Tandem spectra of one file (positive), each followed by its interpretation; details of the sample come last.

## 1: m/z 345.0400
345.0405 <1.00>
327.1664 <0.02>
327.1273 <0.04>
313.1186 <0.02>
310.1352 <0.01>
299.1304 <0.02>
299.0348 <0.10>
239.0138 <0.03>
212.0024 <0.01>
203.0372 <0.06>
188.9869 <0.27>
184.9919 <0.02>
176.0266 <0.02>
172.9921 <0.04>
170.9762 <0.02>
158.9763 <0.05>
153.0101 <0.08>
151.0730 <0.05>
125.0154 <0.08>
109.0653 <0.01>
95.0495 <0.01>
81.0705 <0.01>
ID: [M+H]+ of C14H14Cl2N2O4; a weak lead is O=C(O)C(O)COC(Cn1ccnc1)c1ccc(Cl)cc1Cl or something close to it. It comes off at 5.2 min.
Peak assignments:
- 81.0705 = C6H9+
- 95.0495 = C6H7O+
- 109.0653 = C7H9O+
- 125.0154 = C7H6Cl+
- 153.0101 = C8H6ClO+
- 158.9763 = C7H5Cl2+
- 170.9762 = C8H5Cl2+
- 172.9921 = C8H7Cl2+
- 176.0266 = C10H7ClN+
- 184.9919 = C9H7Cl2+
- 188.9869 = C8H7Cl2O+
- 203.0372 = C11H8ClN2+
- 212.0024 = C10H8Cl2N+
- 239.0138 = C11H9Cl2N2+
- 299.0348 = C13H13Cl2N2O2+ (CH2O2 lost)
- 345.0405 = C14H15Cl2N2O4+ precursor

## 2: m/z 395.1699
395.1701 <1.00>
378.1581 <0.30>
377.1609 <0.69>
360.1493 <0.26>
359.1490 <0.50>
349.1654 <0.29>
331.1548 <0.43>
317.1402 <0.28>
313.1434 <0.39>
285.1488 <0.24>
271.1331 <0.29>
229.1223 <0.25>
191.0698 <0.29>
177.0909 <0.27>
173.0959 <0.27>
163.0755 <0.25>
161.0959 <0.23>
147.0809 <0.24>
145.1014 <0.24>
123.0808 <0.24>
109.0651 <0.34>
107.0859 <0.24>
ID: Ion C20H27O8+, likely [M+H]+ of C20H26O8; structure open. It comes off at 5.4 min.
Peak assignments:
- 107.0859 = C8H11+
- 109.0651 = C7H9O+
- 147.0809 = C10H11O+
- 163.0755 = C10H11O2+
- 177.0909 = C11H13O2+
- 191.0698 = C11H11O3+
- 229.1223 = C15H17O2+
- 271.1331 = C17H19O3+
- 285.1488 = C18H21O3+
- 313.1434 = C19H21O4+ (CH6O4 lost)
- 331.1548 = C19H23O5+ (CH2O2 + H2O lost)
- 349.1654 = C19H25O6+ (CH2O2 lost)
- 359.1490 = C20H23O6+ (2 H2O lost)
- 395.1701 = C20H27O8+ precursor

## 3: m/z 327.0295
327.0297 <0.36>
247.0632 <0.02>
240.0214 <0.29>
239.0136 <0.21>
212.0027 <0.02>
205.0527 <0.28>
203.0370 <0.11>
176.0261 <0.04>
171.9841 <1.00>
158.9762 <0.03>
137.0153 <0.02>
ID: Ion C14H13Cl2N2O3+, likely [M+H]+ of C14H12Cl2N2O3; structure open. It comes off at 5.4 min.
Peak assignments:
- 171.9841 = C8H6Cl2+•
- 203.0370 = C11H8ClN2+
- 205.0527 = C11H10ClN2+
- 239.0136 = C11H9Cl2N2+ (C3H4O3 lost)
- 240.0214 = C14H7ClNO+ (H6ClNO2 lost)
- 327.0297 = C14H13Cl2N2O3+ precursor

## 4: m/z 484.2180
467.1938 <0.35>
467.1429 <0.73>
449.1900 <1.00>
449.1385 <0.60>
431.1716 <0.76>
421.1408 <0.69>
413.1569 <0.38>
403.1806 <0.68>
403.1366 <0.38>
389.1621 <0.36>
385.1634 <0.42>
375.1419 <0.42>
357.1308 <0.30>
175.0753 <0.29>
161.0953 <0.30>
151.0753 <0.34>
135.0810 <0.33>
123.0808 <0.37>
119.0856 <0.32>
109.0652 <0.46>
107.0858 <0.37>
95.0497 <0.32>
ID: Ion C23H34NO10+, likely [M+NH4]+ of C23H30O10; structure open. It comes off at 5.4 min.
Peak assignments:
- 95.0497 = C6H7O+
- 107.0858 = C8H11+
- 109.0652 = C7H9O+
- 119.0856 = C9H11+
- 151.0753 = C9H11O2+
- 175.0753 = C11H11O2+
- 431.1716 = C23H27O8+ (2 H2O + NH3 lost)

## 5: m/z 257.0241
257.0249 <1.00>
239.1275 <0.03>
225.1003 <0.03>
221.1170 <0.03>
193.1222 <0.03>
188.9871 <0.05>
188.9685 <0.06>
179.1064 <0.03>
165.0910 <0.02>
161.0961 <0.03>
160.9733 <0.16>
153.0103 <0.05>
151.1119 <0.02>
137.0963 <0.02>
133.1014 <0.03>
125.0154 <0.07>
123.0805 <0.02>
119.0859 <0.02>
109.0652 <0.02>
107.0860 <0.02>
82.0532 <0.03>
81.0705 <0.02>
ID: Small ions: 109.0652 C7H9O+. It comes off at 5.5 min.

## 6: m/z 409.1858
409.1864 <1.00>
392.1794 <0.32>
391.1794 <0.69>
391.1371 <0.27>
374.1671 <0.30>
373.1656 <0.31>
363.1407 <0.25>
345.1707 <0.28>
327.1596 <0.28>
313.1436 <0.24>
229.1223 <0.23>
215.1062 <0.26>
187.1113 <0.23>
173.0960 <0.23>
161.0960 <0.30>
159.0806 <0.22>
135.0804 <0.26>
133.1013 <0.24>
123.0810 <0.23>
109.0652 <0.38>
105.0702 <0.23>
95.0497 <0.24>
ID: Ion formula probably C21H29O8+. It comes off at 5.5 min.
Peak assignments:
- 95.0497 = C6H7O+
- 105.0702 = C8H9+
- 109.0652 = C7H9O+
- 159.0806 = C11H11O+
- 187.1113 = C13H15O+
- 215.1062 = C14H15O2+
- 229.1223 = C15H17O2+
- 313.1436 = C19H21O4+ (C2H8O4 lost)
- 327.1596 = C20H23O4+ (CH6O4 lost)
- 345.1707 = C20H25O5+ (CH2O2 + H2O lost)
- 373.1656 = C21H25O6+ (2 H2O lost)
- 409.1864 = C21H29O8+ precursor

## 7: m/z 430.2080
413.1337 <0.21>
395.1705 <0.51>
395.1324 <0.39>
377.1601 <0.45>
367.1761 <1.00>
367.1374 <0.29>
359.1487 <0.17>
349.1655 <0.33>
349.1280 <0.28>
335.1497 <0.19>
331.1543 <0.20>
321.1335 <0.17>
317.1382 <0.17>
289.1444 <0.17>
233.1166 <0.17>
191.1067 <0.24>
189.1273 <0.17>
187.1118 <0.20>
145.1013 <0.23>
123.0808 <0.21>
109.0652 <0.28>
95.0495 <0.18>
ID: Neutral losses: H2O + NH3 to 395.1705. Small ions: 109.0652 C7H9O+, 95.0495 C6H7O+. It comes off at 5.5 min.

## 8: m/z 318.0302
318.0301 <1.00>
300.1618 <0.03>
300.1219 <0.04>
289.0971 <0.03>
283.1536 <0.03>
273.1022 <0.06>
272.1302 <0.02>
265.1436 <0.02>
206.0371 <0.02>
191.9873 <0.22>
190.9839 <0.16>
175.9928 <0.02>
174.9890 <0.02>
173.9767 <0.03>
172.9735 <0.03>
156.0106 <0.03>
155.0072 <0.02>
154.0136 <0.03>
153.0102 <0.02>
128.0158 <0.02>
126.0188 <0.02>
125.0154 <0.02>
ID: Unassigned. It comes off at 5.6 min.

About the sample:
Source given for the study: environmental samples
Mass spectrometer: Q Exactive
Preparation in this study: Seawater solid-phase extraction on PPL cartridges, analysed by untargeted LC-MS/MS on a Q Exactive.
Material: coastal sea water DOM
Extract: PPL solid-phase extraction
Title: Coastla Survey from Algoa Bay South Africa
